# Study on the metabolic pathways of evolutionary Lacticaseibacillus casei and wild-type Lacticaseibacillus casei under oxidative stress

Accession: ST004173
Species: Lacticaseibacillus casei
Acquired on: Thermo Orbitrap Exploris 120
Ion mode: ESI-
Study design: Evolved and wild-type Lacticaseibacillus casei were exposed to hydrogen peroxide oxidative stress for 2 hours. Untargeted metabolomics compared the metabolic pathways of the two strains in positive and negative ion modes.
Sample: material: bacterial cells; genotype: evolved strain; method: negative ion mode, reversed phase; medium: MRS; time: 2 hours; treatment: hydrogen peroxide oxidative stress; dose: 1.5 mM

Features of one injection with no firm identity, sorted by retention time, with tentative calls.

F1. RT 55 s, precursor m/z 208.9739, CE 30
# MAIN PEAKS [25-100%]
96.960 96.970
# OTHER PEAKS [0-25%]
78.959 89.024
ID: Likely inorganic or metal-containing ion.

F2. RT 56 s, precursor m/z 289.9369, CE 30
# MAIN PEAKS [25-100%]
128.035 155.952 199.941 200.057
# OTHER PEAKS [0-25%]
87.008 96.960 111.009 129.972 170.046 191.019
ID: Fragments with one fitting formula: 87.008 C3H3O3-. Formula: undetermined. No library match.

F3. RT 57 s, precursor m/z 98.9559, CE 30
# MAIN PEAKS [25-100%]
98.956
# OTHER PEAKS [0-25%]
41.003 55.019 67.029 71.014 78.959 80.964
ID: Formula: undetermined. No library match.
